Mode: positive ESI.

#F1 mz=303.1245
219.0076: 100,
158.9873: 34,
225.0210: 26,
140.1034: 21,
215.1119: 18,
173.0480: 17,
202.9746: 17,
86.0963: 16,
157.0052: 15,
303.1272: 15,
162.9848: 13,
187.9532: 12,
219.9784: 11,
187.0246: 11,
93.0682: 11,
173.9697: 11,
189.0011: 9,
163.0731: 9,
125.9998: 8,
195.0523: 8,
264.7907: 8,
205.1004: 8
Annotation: By mass alone: 86.0963 C5H12N+. Formula: undetermined. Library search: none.

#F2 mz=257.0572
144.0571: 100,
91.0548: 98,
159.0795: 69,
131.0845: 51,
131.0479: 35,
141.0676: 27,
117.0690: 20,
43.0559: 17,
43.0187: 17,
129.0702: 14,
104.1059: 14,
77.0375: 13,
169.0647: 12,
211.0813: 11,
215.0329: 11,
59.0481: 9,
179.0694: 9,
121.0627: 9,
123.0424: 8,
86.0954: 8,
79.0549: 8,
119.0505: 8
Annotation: Ion formula probably C11H14O5P+.

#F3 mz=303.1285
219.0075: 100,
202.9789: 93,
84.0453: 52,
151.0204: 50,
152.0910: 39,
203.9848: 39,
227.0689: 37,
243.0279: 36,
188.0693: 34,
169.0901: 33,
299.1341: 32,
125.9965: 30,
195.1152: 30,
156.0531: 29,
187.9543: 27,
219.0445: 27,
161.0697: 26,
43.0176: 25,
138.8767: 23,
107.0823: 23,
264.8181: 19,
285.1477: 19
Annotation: By mass alone: 43.0176 C2H3O+. Formula: undetermined. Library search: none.

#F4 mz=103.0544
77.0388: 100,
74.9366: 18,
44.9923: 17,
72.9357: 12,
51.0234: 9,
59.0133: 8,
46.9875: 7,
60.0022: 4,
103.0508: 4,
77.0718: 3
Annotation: Ion formula probably C8H7+. This spectrum alone may not be enough to confirm it.

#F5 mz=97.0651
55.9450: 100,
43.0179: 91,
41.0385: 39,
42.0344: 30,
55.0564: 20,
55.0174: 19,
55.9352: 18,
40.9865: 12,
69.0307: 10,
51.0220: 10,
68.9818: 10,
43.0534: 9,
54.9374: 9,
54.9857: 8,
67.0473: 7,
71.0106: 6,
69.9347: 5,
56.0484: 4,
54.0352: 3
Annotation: Precursor loses C3H6 to 55.0174. Ion formula probably C6H9O+. This spectrum alone may not be enough to confirm it. Much of the strong signal is not assigned to this ion.

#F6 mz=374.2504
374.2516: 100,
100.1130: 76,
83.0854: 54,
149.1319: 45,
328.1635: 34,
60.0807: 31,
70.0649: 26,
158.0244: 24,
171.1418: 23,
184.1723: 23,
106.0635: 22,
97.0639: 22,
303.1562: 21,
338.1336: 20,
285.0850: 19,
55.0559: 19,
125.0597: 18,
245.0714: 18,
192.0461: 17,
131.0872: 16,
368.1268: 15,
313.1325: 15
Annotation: By mass alone: 149.1319 C11H17+, 125.0597 C7H9O2+, 83.0854 C6H11+, 70.0649 C4H8N+, 60.0807 C3H10N+. Commonly read as 70.0649 (proline immonium), though other structures fit. Formula: undetermined. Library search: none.

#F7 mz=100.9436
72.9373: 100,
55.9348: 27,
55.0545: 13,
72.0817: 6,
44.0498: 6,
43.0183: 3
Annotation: Formula: undetermined. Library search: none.

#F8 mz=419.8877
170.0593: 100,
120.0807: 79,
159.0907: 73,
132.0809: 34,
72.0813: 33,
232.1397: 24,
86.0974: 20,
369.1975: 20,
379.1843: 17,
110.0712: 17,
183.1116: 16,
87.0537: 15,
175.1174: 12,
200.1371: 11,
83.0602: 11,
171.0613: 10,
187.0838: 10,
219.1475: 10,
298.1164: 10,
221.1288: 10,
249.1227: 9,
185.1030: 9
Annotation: By mass alone: 159.0907 C10H11N2+, 132.0809 C9H10N+, 120.0807 C8H10N+, 110.0712 C5H8N3+, 83.0602 C4H7N2+, 72.0813 C4H10N+. Commonly read as 159.0907 (tryptophan immonium), 120.0807 (phenylalanine immonium), 110.0712 (histidine immonium), though other structures fit. Formula: undetermined. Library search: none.

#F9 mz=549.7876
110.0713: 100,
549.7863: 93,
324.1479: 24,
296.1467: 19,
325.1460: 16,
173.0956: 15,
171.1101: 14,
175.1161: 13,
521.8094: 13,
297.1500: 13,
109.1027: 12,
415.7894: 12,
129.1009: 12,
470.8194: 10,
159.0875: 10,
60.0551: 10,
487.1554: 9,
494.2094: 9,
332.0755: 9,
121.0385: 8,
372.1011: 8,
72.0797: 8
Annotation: Formula: undetermined. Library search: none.

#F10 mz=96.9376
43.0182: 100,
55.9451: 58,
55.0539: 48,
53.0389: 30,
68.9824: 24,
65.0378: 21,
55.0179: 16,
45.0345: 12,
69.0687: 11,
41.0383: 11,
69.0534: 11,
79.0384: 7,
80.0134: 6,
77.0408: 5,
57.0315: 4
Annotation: Formula: undetermined. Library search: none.

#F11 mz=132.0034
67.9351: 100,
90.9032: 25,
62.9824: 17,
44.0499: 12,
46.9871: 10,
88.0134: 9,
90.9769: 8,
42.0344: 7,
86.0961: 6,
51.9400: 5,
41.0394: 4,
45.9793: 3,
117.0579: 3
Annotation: Reads as inorganic or metal-containing ion.

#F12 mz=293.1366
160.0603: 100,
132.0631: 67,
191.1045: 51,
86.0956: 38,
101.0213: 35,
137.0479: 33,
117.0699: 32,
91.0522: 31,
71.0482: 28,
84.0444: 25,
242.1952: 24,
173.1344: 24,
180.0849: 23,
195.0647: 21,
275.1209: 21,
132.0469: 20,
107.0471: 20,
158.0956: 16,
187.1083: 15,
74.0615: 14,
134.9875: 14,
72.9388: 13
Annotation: By mass alone: 158.0956 C11H12N+, 117.0699 C9H9+, 86.0956 C5H12N+, 84.0444 C4H6NO+. Commonly read as 86.0956 (leucine or isoleucine immonium), 84.0444 (glutamate or glutamine fragment), though other structures fit. Formula: undetermined. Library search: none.

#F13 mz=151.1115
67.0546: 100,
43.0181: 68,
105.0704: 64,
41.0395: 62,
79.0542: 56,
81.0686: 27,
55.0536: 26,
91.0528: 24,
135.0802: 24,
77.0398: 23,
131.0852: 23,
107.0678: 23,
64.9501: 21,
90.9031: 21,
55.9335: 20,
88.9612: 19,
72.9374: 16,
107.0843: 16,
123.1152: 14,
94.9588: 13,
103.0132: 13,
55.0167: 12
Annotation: Precursor loses C2H6O to 105.0704. Main product ions: 105.0704 C8H9+, 67.0546 C5H7+, 43.0181 C2H3O+. Ion formula C10H15O+; adduct and structure open.

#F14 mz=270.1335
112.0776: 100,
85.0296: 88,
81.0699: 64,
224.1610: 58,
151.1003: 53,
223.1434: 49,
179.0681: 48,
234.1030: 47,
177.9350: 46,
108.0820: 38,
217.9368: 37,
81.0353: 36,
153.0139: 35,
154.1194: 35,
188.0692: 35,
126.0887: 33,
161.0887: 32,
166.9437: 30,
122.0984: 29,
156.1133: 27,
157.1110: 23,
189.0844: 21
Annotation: Precursor loses C6H10O5 to 108.0820. By mass alone: 81.0699 C6H9+. Formula: undetermined. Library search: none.

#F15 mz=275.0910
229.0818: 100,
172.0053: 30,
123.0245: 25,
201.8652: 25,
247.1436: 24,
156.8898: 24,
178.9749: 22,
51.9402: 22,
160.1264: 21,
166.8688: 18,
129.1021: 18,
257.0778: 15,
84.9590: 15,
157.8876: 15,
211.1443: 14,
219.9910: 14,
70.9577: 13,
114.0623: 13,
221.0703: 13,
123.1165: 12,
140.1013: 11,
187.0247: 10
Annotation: By mass alone: 129.1021 C6H13N2O+. Formula: undetermined. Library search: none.

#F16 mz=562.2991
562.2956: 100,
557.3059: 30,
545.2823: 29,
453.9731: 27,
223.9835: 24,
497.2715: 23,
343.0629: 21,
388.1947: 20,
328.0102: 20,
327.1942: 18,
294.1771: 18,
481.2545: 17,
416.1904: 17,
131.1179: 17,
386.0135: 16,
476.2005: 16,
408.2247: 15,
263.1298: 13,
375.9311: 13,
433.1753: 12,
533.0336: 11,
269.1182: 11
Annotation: By mass alone: 131.1179 C6H15N2O+. Formula: undetermined. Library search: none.

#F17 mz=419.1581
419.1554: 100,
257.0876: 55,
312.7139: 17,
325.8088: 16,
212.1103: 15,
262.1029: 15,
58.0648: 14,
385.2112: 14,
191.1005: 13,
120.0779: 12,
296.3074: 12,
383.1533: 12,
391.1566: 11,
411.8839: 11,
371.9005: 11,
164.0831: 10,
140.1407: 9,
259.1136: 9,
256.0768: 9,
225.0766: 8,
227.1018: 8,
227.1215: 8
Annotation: By mass alone: 58.0648 C3H8N+. Formula: undetermined. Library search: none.

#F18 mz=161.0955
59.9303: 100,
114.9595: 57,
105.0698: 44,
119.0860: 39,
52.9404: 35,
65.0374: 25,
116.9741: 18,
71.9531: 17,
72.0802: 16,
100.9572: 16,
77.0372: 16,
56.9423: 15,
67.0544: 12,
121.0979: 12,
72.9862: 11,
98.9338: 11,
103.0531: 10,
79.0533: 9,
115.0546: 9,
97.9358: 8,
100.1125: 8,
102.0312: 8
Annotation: Precursor loses C2H2O to 119.0860. Ion formula probably C11H13O+. Much of the strong signal is not assigned to this ion.

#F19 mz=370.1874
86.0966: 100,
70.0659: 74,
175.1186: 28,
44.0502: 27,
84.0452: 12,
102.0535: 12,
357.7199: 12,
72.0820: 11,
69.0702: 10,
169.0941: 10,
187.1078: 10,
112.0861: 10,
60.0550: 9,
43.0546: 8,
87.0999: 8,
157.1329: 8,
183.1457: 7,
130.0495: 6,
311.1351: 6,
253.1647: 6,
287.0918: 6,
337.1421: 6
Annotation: By mass alone: 130.0495 C5H8NO3+, 112.0861 C5H10N3+, 86.0966 C5H12N+, 69.0702 C5H9+, 44.0502 C2H6N+, 43.0546 C3H7+. Commonly read as 86.0966 (leucine or isoleucine immonium), though other structures fit. Formula: undetermined. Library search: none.

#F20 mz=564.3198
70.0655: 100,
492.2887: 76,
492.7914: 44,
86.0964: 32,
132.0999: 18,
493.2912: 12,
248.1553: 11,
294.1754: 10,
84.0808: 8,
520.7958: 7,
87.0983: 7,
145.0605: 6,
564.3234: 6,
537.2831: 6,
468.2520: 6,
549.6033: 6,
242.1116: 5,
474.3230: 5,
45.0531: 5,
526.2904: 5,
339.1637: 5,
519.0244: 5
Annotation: By mass alone: 145.0605 C5H9N2O3+, 86.0964 C5H12N+, 84.0808 C5H10N+, 70.0655 C4H8N+. Commonly read as 86.0964 (leucine or isoleucine immonium), 70.0655 (proline immonium), though other structures fit. Formula: undetermined. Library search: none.

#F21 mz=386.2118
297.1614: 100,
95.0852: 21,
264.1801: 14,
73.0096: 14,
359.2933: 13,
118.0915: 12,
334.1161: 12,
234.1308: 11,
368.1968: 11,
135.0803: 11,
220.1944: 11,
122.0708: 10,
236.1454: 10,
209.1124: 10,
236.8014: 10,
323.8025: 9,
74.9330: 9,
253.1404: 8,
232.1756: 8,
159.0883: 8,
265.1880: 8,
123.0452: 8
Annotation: By mass alone: 135.0803 C9H11O+, 122.0708 C6H8N3+, 95.0852 C7H11+. Formula: undetermined. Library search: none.

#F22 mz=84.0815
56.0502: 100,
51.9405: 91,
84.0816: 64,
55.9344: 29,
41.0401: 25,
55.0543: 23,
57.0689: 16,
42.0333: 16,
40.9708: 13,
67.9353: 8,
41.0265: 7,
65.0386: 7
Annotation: Precursor loses C2H4 to 56.0502. Ion C5H10N+, likely [M+H]+ of C5H9N; structure open.

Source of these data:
Organism or sample type: Homo sapiens
MS platform: 6545 Q-TOF LC/MS
Study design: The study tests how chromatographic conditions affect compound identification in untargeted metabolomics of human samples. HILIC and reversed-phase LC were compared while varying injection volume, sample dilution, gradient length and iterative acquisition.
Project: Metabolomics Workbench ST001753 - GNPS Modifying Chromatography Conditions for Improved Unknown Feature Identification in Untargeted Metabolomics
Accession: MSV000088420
